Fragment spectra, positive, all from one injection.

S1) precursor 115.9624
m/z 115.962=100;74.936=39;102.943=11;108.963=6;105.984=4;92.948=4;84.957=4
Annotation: Reads as inorganic or metal-containing ion. A better scan would help confirm this. Estimated probability 0.78. Elutes at 801 s.

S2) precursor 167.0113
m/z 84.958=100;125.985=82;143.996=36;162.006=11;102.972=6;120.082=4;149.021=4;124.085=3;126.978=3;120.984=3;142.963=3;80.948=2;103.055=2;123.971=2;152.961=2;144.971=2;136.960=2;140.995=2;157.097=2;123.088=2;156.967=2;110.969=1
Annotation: Reads as inorganic or metal-containing ion. Estimated probability 0.80. Elutes at 801 s.

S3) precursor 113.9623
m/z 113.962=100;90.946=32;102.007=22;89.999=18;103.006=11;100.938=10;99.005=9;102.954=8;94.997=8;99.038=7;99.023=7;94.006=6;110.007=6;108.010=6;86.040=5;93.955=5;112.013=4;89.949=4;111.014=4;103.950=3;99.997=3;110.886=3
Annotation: Likely iron adduct ion: FeC2H4NO+. A better scan would help confirm this. Estimated probability 0.83. Elutes at 802 s.

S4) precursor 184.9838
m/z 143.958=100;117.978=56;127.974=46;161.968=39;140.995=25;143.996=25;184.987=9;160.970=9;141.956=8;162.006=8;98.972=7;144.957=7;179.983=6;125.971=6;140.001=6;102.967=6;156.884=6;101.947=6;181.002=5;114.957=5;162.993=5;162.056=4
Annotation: Reads as inorganic or metal-containing ion. Estimated probability 0.80. Elutes at 802 s.

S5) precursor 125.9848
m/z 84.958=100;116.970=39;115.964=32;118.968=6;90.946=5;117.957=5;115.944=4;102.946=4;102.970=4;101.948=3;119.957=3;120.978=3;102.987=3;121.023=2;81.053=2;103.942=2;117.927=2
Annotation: Reads as inorganic or metal-containing ion. Estimated probability 0.80. Elutes at 802 s.

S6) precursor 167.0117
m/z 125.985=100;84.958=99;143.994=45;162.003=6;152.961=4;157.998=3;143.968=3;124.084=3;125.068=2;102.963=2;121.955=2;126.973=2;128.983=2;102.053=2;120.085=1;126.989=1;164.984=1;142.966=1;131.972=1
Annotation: Reads as inorganic or metal-containing ion. Estimated probability 0.80. Elutes at 802 s.

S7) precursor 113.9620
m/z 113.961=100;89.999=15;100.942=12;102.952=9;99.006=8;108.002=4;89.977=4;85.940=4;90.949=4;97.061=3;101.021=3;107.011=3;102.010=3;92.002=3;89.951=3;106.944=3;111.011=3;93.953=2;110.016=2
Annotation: Likely iron adduct ion: FeC2H4NO+. A better scan would help confirm this. Estimated probability 0.79. Elutes at 803 s.

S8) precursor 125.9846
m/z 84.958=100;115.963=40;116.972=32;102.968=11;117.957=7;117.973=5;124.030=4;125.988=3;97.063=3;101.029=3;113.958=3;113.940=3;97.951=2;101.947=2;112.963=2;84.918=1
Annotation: Reads as inorganic or metal-containing ion. Estimated probability 0.80. Elutes at 803 s.

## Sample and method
Sample origin: Mus musculus
Mass spectrometer: Bruker impact HD (Q-TOF)
Preparation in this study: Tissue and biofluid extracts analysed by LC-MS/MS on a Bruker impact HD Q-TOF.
This injection: time: embryonic day 17.5
Data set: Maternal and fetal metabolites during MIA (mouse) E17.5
